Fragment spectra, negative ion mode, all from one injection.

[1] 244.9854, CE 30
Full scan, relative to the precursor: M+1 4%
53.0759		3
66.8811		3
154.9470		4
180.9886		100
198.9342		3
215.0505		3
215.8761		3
Candidate ion formulas, none certain: C8H6O7P- (48% of fragment height). RT 543 s.

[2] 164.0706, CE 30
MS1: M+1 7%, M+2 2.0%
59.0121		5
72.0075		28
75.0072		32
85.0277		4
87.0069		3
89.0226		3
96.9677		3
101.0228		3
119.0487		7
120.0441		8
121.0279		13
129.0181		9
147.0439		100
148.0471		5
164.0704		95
Tentatively Phenylalanine, NC(Cc1ccccc1)C(=O)O (C9H11NO2, [M-H]-). Likely class: Carboxylic acids and derivatives. RT 549 s.
Peak assignments: m/z 59.0121 C2H3O2-; m/z 72.0075 C2H2NO2- (C7H8 lost); m/z 119.0487 C8H7O- (CH3NO lost); m/z 120.0441 C7H6NO- (C2H4O lost); m/z 121.0279 C7H5O2- (C2H5N lost); m/z 147.0439 C9H7O2- (NH3 lost); m/z 164.0704 C9H10NO2- precursor
Candidates for C9H11NO2 [M-H]-, with the chance of each: Phenylalanine, NC(Cc1ccccc1)C(=O)O (53%); other (47%)

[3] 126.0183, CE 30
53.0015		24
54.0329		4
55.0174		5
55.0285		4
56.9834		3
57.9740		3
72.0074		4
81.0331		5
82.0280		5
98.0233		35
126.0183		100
C5H4NO3-; most likely C5H5NO3 as [M-H]-. No structure assigned. The spectrum may be mixed. RT 558 s.
Peak assignments: m/z 53.0015 C3HO- (C2H3NO2 lost); m/z 54.0329 C3H4N- (C2O3 lost); m/z 55.0174 C3H3O- (C2HNO2 lost); m/z 72.0074 C2H2NO2- (C3H2O lost); m/z 82.0280 C4H4NO- (CO2 lost); m/z 98.0233 C4H4NO2- (CO lost); m/z 126.0183 C5H4NO3- precursor

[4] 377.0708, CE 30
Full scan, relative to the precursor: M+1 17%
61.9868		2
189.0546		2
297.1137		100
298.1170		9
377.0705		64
Ion formula C18H17O7S-; adduct and structure open. This scan alone may not settle the call. RT 570 s.

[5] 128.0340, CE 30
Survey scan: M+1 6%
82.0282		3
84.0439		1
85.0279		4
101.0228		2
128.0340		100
Tentative composition C5H6NO3-. This scan alone may not settle the call. RT 587 s.
Peak assignments: m/z 82.0282 C4H4NO- (CH2O2 lost); m/z 84.0439 C4H6NO- (CO2 lost); m/z 85.0279 C4H5O2- (HNCO lost); m/z 101.0228 C4H5O3- (HCN lost); m/z 128.0340 C5H6NO3- precursor

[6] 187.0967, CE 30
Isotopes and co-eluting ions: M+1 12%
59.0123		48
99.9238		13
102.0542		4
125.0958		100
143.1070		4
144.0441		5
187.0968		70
Tentatively Azelaic acid, O=C(O)CCCCCCCC(=O)O (C9H16O4, [M-H]-). Likely class: Fatty Acyls. RT 587 s.
Peak assignments: m/z 59.0123 C2H3O2-; m/z 125.0958 C8H13O- (CH2O3 lost); m/z 187.0968 C9H15O4- precursor
Candidates for C9H16O4 [M-H]-, with the chance of each: Azelaic acid, O=C(O)CCCCCCCC(=O)O (54%); 3-ethylheptanedioic acid, CCC(CCCC(=O)O)CC(=O)O (6%); 3,4-dimethylheptanedioic acid, CC(CCC(=O)O)C(C)CC(=O)O (5%); other (35%)

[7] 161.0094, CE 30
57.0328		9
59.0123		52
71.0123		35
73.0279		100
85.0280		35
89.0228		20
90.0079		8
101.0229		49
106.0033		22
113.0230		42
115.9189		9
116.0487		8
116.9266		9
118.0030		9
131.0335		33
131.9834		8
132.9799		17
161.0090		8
Candidate ion formulas, none certain: C5H5O6- (61% of fragment height). Under C5H5O6-: assigned ions: 89.0228 C3H5O3-, 73.0279 C3H5O2-, 71.0123 C3H3O2-, 59.0123 C2H3O2-. The spectrum may be mixed. RT 591 s.

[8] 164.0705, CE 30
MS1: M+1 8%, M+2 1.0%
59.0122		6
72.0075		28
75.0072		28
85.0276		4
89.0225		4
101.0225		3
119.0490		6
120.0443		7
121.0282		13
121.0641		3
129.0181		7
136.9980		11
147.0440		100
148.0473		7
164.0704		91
Tentatively Phenylalanine, NC(Cc1ccccc1)C(=O)O (C9H11NO2, [M-H]-). RT 595 s.
Peak assignments: m/z 59.0122 C2H3O2-; m/z 72.0075 C2H2NO2- (C7H8 lost); m/z 119.0490 C8H7O- (CH3NO lost); m/z 120.0443 C7H6NO- (C2H4O lost); m/z 121.0282 C7H5O2- (C2H5N lost); m/z 147.0440 C9H7O2- (NH3 lost); m/z 164.0704 C9H10NO2- precursor
Candidates for C9H11NO2 [M-H]-, with the chance of each: Phenylalanine, NC(Cc1ccccc1)C(=O)O (53%); other (47%)

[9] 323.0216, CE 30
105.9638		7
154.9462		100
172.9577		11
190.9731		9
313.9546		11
Likely inorganic or metal-containing ion. RT 599 s.

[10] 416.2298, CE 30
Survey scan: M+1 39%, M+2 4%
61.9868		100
Candidate ion formulas, none certain: C17H40NO6P2- (81% of fragment height). RT 601 s.

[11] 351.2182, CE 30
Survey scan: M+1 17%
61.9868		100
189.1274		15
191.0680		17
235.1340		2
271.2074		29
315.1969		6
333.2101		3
Tentative composition C20H31O5-. This ion alone may not settle the call. Some main peaks are unassigned, so the spectrum may be mixed. RT 606 s.

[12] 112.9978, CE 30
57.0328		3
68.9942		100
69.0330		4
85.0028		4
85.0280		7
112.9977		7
C3HN2O3-; most likely C3H2N2O3 as [M-H]-. No structure assigned. Some main peaks are unassigned, so the spectrum may be mixed. The spectrum may be mixed. RT 618 s.

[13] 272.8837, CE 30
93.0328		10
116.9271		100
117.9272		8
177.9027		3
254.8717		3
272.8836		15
Likely inorganic or metal-containing ion. This scan alone may not settle the call. RT 622 s.

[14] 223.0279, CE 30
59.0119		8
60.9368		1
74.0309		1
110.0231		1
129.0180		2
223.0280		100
Candidate ion formulas, none certain: C8H7N4O2S- (71% of fragment height). The first would be C8H8N4O2S as [M-H]-. Small ions: 59.0119 C2H3O2-. RT 625 s.

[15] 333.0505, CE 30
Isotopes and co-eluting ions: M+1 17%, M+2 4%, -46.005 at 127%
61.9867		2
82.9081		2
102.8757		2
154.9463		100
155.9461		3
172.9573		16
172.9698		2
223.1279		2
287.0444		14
Likely inorganic or metal-containing ion. RT 630 s.

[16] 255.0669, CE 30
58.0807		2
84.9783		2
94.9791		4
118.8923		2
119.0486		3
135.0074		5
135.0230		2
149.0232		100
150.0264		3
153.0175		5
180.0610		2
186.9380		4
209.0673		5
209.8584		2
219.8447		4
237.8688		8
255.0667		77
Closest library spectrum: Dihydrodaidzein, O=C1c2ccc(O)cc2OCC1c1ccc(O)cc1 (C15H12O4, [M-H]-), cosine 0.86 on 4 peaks; too weak to name it. The spectrum may be mixed. RT 631 s.

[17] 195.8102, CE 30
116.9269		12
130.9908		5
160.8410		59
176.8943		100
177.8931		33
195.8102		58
Likely inorganic or metal-containing ion. The spectrum may be mixed. RT 639 s.

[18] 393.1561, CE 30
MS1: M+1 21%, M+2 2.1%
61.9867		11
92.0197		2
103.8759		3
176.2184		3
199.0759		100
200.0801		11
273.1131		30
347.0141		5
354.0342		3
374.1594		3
Candidate ion formulas, none certain: C21H21N4O4- (68% of fragment height). RT 644 s.

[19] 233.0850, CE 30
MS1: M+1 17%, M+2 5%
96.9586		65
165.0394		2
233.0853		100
Candidate ion formulas, none certain: C10H17O4S- (67% of fragment height). The first would be C10H18O4S as [M-H]-. RT 644 s.

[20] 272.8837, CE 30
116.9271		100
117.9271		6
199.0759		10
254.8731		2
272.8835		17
Likely inorganic or metal-containing ion. RT 645 s.

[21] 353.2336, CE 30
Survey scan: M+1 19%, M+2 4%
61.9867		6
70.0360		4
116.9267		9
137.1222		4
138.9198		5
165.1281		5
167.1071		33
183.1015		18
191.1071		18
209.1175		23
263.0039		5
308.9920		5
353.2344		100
Candidate ion formulas, none certain: C20H33O5- (56% of fragment height). Under C20H33O5-: main product ions: 209.1175 C12H17O3-, 191.1071 C12H15O2-, 183.1015 C10H15O3-, 167.1071 C10H15O2-, 165.1281 C11H17O-. RT 647 s.

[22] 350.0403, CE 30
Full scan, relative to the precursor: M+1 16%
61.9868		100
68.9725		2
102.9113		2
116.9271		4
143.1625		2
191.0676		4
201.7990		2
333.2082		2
Candidate ion formulas, none certain: C15H13NO7P- (49% of fragment height). RT 650 s.

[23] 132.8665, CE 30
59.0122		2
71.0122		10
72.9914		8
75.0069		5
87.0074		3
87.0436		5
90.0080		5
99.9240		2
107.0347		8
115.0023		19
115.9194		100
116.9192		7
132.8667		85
No confident match or formula. The spectrum may be mixed. RT 651 s.

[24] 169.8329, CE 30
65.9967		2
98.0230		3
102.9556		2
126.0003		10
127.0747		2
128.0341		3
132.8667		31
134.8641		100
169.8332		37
Likely inorganic or metal-containing ion. RT 651 s.

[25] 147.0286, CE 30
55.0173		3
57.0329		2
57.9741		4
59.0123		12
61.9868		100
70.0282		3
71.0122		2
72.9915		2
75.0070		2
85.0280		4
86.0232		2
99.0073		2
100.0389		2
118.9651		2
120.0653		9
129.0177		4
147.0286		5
Tentative composition C5H7O5-. This scan alone may not settle the call. Some main peaks are unassigned, so the spectrum may be mixed. The spectrum may be mixed. RT 651 s.

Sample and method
Organism or sample type: Mus musculus
Acquired on: Thermo Q Exactive Orbitrap
Strain: C57BL/6
Material: kidney
Treatment: unilateral ischemia-reperfusion (UIR)
Time: day 21 after surgery
Method: negative mode
Sample metadata: chromatography: Reversed phase; ACQUITY UPLC® HSS T3 column
Study: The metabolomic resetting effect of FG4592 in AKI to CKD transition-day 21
